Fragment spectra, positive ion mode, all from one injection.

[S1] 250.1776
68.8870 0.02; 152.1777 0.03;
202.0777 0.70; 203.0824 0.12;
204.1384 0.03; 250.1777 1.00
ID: The ion is C13H25NNaO2+. This ion alone may not settle the call. Retention 10.4 min.

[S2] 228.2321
57.0699 0.02 (C4H9+ (C10H21NO lost)); 67.0542 0.04 (C5H7+ (C9H23NO lost));
69.0699 0.03 (C5H9+ (C9H21NO lost)); 81.0699 0.07 (C6H9+ (C8H21NO lost));
83.0855 0.08 (C6H11+ (C8H19NO lost)); 88.0757 0.05 (C4H10NO+ (C10H20 lost));
95.0855 0.17 (C7H11+ (C7H19NO lost)); 97.1011 0.05 (C7H13+ (C7H17NO lost));
109.1012 0.13 (C8H13+ (C6H17NO lost)); 111.0803 0.02 (C7H11O+ (C7H19N lost));
133.1013 0.04; 151.1481 0.03 (C11H19+ (C3H11NO lost));
175.1481 0.14; 193.1589 0.10;
202.0777 0.21; 203.0819 0.04;
211.1694 0.05; 228.2322 1.00 (precursor)
ID: C14H30NO+; most likely C14H29NO as [M+H]+. No structure assigned. Retention 10.5 min.
Ranked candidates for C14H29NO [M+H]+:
2-aminotetradec-3-en-1-ol, CCCCCCCCCCC=CC(N)CO 27%
none of these 73%

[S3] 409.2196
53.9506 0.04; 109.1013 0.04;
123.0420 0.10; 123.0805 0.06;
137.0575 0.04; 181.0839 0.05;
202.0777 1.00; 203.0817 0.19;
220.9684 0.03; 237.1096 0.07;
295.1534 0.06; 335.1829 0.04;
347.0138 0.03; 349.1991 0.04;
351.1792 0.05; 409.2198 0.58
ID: Tentative composition C20H34NaO7+. A better scan would help confirm this. Retention 10.2 min.

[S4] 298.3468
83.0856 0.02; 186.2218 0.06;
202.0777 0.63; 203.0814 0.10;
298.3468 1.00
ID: Tentative composition C20H44N+. Retention 10.4 min.

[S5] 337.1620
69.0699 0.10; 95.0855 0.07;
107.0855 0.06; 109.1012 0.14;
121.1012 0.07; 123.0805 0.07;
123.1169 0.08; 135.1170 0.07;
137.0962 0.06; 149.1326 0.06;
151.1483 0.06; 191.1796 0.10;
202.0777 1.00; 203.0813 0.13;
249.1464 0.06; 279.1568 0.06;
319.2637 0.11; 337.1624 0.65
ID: Tentative composition C16H26NaO6+. Retention 10.4 min.

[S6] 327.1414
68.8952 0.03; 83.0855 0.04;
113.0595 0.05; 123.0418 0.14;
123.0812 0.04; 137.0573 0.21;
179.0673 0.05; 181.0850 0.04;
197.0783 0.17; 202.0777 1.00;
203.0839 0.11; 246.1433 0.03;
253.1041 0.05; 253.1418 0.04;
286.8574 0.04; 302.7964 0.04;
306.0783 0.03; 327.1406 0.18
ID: Tentative composition C14H24NaO7+. Retention 10.4 min.

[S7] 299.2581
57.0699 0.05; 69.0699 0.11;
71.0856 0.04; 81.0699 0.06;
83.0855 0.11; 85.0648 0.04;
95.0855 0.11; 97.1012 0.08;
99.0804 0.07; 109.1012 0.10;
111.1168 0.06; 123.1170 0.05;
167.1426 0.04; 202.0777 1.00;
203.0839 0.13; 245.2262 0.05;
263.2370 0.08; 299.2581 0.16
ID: C18H35O3+; most likely C18H34O3 as [M+H]+. No structure assigned. Much of the strong signal is not assigned to this ion. Retention 10.5 min.

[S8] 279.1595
57.0699 0.05 (C4H9+); 81.0699 0.04 (C6H9+ (C10H14O4 lost));
95.0857 0.04; 109.1011 0.06 (C8H13+ (C8H10O4 lost));
149.0233 1.00 (C8H5O3+ (C8H18O lost)); 202.0777 0.43;
203.0808 0.08; 221.1153 0.05;
279.1568 0.24 (precursor)
ID: C16H23O4+; most likely C16H22O4 as [M+H]+. No structure assigned. Class: Benzene and substituted derivatives. Retention 10.2 min.

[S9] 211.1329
81.0700 0.09 (C6H9+ (C6H10O3 lost)); 83.0856 0.13 (C6H11+ (C6H8O3 lost));
95.0857 0.14 (C7H11+ (C5H8O3 lost)); 109.0647 0.08 (C7H9O+ (C5H10O2 lost));
109.1013 0.18 (C8H13+ (C4H6O3 lost)); 111.0806 0.09 (C7H11O+ (C5H8O2 lost));
123.0804 0.12 (C8H11O+ (C4H8O2 lost)); 123.1170 0.10 (C9H15+ (C3H4O3 lost));
137.0961 0.10 (C9H13O+ (C3H6O2 lost)); 147.1170 0.13 (C11H15+ (CH2O2 + H2O lost));
151.0754 0.10 (C9H11O2+ (C3H8O lost)); 151.1119 0.34 (C10H15O+ (C2H4O2 lost));
165.0914 0.08 (C10H13O2+ (C2H6O lost)); 175.1481 0.10;
193.1223 0.24 (C12H17O2+ (H2O lost)); 202.0777 1.00;
203.0815 0.17; 211.1328 0.21 (precursor)
ID: C12H19O3+; most likely C12H18O3 as [M+H]+. No structure assigned. Retention 10.1 min.

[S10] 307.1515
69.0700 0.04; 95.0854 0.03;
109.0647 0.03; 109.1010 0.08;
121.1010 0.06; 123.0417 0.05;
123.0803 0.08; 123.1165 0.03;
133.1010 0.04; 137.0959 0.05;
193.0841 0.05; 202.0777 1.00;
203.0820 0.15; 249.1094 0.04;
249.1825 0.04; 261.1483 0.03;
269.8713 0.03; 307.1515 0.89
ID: Tentative composition C15H24NaO5+. Retention 10.4 min.

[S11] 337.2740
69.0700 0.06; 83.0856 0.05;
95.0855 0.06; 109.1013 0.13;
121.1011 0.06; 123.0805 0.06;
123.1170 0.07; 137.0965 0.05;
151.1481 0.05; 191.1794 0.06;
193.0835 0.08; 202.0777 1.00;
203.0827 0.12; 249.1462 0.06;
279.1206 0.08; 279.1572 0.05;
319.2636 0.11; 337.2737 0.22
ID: The ion is C21H37O3+. Retention 10.5 min.

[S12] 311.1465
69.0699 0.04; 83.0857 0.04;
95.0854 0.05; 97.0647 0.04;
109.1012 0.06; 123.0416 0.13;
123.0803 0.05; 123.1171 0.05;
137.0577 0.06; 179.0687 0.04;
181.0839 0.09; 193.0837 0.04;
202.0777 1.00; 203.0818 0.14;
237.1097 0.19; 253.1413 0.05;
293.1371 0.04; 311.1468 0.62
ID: Tentative composition C14H24NaO6+. Retention 10.4 min.

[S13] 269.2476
69.0699 0.68 (C5H9+); 83.0855 0.35 (C6H11+ (C11H22O2 lost));
95.0855 0.45 (C7H11+ (C10H22O2 lost)); 97.1011 0.25 (C7H13+ (C10H20O2 lost));
109.1012 1.00 (C8H13+ (C9H20O2 lost)); 111.1167 0.36 (C8H15+ (C9H18O2 lost));
121.1012 0.23 (C9H13+ (C8H20O2 lost)); 123.1168 0.84 (C9H15+ (C8H18O2 lost));
127.1118 0.35 (C8H15O+ (C9H18O lost)); 135.1170 0.18 (C10H15+ (C7H18O2 lost));
137.1325 0.45 (C10H17+ (C7H16O2 lost)); 149.1326 0.36;
151.1482 0.17 (C11H19+ (C6H14O2 lost)); 163.1481 0.31;
191.1796 0.38 (C14H23+ (C3H10O2 lost)); 202.0777 0.75;
233.2265 0.30 (C17H29+ (2 H2O lost)); 269.2471 0.48 (precursor)
ID: C17H33O2+; most likely C17H32O2 as [M+H]+. No structure assigned. Retention 10.1 min.
Ranked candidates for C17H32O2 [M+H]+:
CC(O)CC1C(C)(O)CCC2C(C)(C)CCCC21C 16%
none of these 84%

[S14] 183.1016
95.0855 0.42 (C7H11+ (C3H4O3 lost)); 105.0334 0.12 (C7H5O+ (C3H10O2 lost));
109.0648 0.11 (C7H9O+ (C3H6O2 lost)); 109.1012 0.16 (C8H13+ (C2H2O3 lost));
113.9637 0.37; 119.0858 0.11 (C9H11+ (CH2O2 + H2O lost));
123.0805 1.00 (C8H11O+ (C2H4O2 lost)); 125.0596 0.11 (C7H9O2+ (C3H6O lost));
131.9742 0.28; 137.0961 0.29 (C9H13O+ (CH2O2 lost));
141.9588 0.08; 141.9836 0.07;
154.9905 0.16; 155.9749 0.09;
159.9690 0.27; 165.0910 0.20 (C10H13O2+ (H2O lost));
177.9563 0.07; 183.1019 0.44 (precursor)
ID: C10H15O3+; most likely C10H14O3 as [M+H]+. No structure assigned. Retention 10.2 min.

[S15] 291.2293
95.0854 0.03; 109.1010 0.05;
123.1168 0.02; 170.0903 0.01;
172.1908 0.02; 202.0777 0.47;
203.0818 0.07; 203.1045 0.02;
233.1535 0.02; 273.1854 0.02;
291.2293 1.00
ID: The ion is C17H32NaO2+. This ion alone may not settle the call. Retention 10.2 min.

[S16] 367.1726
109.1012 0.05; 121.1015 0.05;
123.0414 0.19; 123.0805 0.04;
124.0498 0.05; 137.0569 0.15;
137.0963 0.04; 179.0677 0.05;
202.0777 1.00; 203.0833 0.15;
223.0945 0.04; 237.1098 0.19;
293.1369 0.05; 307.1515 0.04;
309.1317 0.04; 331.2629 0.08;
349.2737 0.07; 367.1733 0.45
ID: The ion is C17H28NaO7+. A better scan would help confirm this. Retention 10.2 min.

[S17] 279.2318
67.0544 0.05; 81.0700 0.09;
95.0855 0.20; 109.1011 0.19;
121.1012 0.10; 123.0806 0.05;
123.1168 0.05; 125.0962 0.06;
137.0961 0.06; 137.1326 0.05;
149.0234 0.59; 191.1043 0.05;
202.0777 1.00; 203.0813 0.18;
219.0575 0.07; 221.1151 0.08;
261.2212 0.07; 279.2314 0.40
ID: The ion is C18H31O2+. Retention 10.2 min.

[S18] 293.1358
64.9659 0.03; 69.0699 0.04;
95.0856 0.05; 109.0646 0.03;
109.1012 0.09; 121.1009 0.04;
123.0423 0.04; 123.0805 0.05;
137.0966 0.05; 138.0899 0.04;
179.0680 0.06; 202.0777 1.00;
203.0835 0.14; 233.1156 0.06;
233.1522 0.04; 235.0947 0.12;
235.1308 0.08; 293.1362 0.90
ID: Low-mass fragments fit 123.0805 C8H11O+, 109.1012 C8H13+. Formula candidates: C20H21S+ 0.45. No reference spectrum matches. Retention 10.1 min.

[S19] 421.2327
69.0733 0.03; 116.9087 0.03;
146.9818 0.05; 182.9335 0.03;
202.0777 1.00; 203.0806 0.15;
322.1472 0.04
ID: The ion is C18H39NaO7P+. This ion alone may not settle the call. Retention 10.1 min.

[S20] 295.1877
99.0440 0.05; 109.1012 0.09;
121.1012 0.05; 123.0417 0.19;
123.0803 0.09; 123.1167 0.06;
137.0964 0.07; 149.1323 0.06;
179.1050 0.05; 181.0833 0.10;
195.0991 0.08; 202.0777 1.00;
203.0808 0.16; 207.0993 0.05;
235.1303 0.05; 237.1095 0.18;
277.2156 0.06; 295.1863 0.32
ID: Tentative composition C15H28NaO4+. This ion alone may not settle the call. Retention 10.3 min.

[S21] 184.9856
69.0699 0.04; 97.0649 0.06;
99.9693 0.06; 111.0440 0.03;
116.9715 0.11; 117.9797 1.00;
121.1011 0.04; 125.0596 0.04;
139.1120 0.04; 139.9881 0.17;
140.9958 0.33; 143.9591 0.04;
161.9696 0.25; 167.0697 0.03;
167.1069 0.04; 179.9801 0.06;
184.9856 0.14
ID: Reads as inorganic or metal-containing ion. Retention 10.3 min.

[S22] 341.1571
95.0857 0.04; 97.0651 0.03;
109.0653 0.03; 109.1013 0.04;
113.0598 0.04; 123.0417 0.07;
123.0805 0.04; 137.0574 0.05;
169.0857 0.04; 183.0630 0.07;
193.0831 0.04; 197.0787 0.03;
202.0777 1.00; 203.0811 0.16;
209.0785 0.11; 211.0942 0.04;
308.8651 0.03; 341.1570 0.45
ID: Tentative composition C15H26NaO7+. This spectrum alone may not be enough to confirm it. Much of the strong signal is not assigned to this ion. Retention 10.4 min.

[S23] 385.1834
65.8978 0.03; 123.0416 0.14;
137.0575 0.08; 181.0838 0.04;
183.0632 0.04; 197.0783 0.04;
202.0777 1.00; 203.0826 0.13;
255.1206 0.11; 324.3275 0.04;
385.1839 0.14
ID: Tentative composition C17H30NaO8+. Retention 10.3 min.

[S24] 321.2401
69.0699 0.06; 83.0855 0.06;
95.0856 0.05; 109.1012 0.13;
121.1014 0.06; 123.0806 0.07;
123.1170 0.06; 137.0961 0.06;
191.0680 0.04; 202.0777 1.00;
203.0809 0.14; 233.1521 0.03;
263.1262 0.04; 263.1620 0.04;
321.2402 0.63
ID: The ion is C18H34NaO3+. This ion alone may not settle the call. Retention 10.5 min.

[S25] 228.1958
67.0541 0.16 (C5H7+ (C8H19NO2 lost)); 69.0698 0.14 (C5H9+ (C8H17NO2 lost));
81.0698 0.30 (C6H9+ (C7H17NO2 lost)); 83.0854 0.33 (C6H11+ (C7H15NO2 lost));
95.0855 0.79 (C7H11+ (C6H15NO2 lost)); 97.1012 0.21 (C7H13+ (C6H13NO2 lost));
109.1012 0.51 (C8H13+ (C5H13NO2 lost)); 111.0804 0.09 (C7H11O+ (C6H15NO lost));
119.0857 0.13 (C9H11+ (C4H15NO2 lost)); 133.1012 0.13 (C10H13+ (C3H13NO2 lost));
137.0961 0.08; 151.1480 0.13 (C11H19+ (C2H7NO2 lost));
175.1481 0.70 (C13H19+ (2 H2O + NH3 lost)); 193.1586 0.39 (C13H21O+ (H2O + NH3 lost));
202.0777 1.00; 203.0846 0.14;
211.1695 0.25 (C13H23O2+ (NH3 lost)); 228.1955 0.30 (precursor)
ID: The ion is C13H26NO2+. Retention 10.4 min.

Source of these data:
Mass spectrometer: Orbitrap Exploris 480
Run type: blank
Method: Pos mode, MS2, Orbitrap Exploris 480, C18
Title: DOM Interlab Ring Trial LCMS - Lab 26
